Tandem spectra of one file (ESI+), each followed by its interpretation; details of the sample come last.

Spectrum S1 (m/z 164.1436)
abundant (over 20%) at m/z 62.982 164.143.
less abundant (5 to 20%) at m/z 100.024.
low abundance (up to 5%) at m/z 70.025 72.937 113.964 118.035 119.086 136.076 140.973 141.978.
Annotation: Best ion formula, uncertain: C11H18N+. It comes off at 237 s.

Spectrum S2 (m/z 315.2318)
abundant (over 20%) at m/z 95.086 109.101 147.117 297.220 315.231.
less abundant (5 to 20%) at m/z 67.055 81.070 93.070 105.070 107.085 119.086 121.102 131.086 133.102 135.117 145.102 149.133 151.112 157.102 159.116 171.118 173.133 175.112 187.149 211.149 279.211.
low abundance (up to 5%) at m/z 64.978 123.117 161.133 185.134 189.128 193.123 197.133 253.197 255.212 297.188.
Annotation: Fragment formulas: 147.117 C11H15+, 109.101 C8H13+, 95.086 C7H11+. Ion formula C21H31O2+; adduct and structure open. It comes off at 238 s.

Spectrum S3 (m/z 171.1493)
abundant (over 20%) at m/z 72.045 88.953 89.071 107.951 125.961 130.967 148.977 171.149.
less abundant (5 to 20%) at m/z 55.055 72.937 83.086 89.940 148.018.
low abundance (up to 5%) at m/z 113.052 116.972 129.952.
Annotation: Best ion formula, uncertain: C9H19N2O+. Much of the strong signal is not assigned to this ion. It comes off at 233 s.

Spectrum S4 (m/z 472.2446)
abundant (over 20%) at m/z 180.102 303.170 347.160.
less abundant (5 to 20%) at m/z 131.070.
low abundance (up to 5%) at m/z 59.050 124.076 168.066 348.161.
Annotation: Best ion formula, uncertain: C25H34N3O6+. This ion alone may not settle the call. It comes off at 225 s.

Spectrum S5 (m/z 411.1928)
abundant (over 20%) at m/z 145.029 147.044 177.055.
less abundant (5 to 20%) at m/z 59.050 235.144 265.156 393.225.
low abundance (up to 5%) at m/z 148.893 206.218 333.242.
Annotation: Likely COc1cc(C=CC(=O)NCCCCNC(=O)C=Cc2ccc(O)cc2)ccc1O (C23H26N2O5, [M+H]+). It comes off at 222 s.
Chance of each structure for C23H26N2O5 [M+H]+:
  COc1cc(C=CC(=O)NCCCCNC(=O)C=Cc2ccc(O)cc2)ccc1O: 71%
  Coumaroyl feruloylputrescine, COc1cc(C=CC(=O)N(CCCCN)C(=O)C=Cc2ccc(O)cc2)ccc1O: 4%
  not listed: 25%

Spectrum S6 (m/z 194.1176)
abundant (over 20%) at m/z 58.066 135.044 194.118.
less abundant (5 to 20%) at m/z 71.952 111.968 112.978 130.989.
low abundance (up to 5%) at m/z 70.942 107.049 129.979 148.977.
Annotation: Fragment formulas: 135.044 C8H7O2+, 58.066 C3H8N+. C11H16NO2+; most likely C11H16NO2 as [M]+. No structure assigned. It comes off at 219 s.
Chance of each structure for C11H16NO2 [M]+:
  (4-carboxyphenyl)methyl-trimethylazanium, C[N+](C)(C)Cc1ccc(C(=O)O)cc1: 48%
  (3-carboxyphenyl)methyl-trimethylazanium, C[N+](C)(C)Cc1cccc(C(=O)O)c1: 3%
  not listed: 49%

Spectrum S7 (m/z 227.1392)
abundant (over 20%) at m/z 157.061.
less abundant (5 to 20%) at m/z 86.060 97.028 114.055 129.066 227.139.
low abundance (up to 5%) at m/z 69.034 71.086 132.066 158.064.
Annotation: Fragment formulas: 157.061 C6H9N2O3+, 129.066 C5H9N2O2+, 114.055 C5H8NO2+, 97.028 C5H5O2+, 86.060 C4H8NO+, 69.034 C4H5O+. Tentatively pentobarbital, CCCC(C)C1(CC)C(=O)NC(=O)NC1=O (C11H18N2O3, [M+H]+). It comes off at 236 s.
Chance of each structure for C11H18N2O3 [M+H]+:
  pentobarbital, CCCC(C)C1(CC)C(=O)NC(=O)NC1=O: 56%
  5-ethyl-5-pentan-3-yl-1,3-diazinane-2,4,6-trione, CCC(CC)C1(CC)C(=O)NC(=O)NC1=O: 6%
  Amobarbital, CCC1(CCC(C)C)C(=O)N=C(O)NC1=O: 6%
  5-ethyl-1-pentan-2-yl-1,3-diazinane-2,4,6-trione, CCCC(C)N1C(=O)NC(=O)C(CC)C1=O: 5%
  not listed: 27%

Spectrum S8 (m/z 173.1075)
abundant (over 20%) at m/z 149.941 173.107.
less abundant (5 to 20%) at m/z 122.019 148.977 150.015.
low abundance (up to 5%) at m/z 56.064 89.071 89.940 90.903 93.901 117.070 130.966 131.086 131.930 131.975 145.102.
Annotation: Reads as inorganic or metal-containing ion. A better scan would help confirm this. It comes off at 229 s.

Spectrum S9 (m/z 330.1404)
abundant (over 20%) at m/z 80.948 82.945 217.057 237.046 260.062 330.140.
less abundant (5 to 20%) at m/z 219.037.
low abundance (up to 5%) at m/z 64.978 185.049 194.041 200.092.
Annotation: Ion formula C12H20N5O6+; adduct and structure open. This ion alone may not settle the call. Much of the strong signal is not assigned to this ion. It comes off at 239 s.

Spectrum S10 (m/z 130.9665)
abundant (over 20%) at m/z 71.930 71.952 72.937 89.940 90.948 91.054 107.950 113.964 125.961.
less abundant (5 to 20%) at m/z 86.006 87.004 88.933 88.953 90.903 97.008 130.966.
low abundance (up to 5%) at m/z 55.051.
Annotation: Reads as inorganic or metal-containing ion. It comes off at 227 s.

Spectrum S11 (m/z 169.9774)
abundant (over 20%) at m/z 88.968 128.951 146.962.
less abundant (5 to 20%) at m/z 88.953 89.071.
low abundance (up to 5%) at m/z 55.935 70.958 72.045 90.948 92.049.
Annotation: Reads as inorganic or metal-containing ion. It comes off at 219 s.

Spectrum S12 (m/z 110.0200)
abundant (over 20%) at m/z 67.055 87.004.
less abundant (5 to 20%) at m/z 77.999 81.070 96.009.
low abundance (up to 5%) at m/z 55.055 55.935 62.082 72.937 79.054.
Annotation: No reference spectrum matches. Formula: undetermined. It comes off at 232 s.

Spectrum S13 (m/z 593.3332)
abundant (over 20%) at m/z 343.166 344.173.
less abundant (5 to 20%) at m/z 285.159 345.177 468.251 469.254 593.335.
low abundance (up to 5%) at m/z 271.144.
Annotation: Main product ions: 343.166 C19H23N2O4+, 285.159 C17H21N2O2+. C33H45N4O6+; most likely C33H44N4O6 as [M+H]+. No structure assigned. It comes off at 229 s.
Chance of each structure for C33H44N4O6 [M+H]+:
  CCC1=C(C)C(Cc2[nH]c(C=C3N=C(CC4NC(=O)C(C)C4CC)C(C)=C3CCC(=O)O)c(CCC(=O)O)c2C)NC1=O (in silico): 16%
  not listed: 84%

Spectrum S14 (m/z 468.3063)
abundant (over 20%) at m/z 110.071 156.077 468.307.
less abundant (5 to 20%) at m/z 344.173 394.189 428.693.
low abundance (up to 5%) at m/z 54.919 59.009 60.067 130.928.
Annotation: Best ion formula, uncertain: C24H42N3O6+. It comes off at 220 s.

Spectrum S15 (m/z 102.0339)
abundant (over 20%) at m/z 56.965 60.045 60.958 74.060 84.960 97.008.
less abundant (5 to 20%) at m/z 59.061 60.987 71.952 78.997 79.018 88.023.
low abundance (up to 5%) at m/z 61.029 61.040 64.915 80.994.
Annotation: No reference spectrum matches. Formula: undetermined. It comes off at 225 s.

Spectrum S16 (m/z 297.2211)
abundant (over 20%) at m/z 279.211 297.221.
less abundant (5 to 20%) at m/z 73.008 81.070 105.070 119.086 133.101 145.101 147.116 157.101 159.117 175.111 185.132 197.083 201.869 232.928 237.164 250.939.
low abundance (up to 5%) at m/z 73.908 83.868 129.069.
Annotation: Best ion formula, uncertain: C21H29O+. It comes off at 239 s.
Chance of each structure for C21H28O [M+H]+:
  CC(=O)C1=CCC2C3CC=C4C=CCCC4(C)C3CCC12C: 13%
  C#CC1(O)CCC2C3CCC4=CCCCC4C3C(=C)CC21C: 5%
  not listed: 82%

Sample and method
Source: Rattus norvegicus
Acquired on: Q Exactive
Run details: material: cecum; setting: site NY; extract: 50% MeOH; method: C18 reverse phase, positive mode, Q Exactive
Data set: CMI - SEED - Cecum Metabolomics
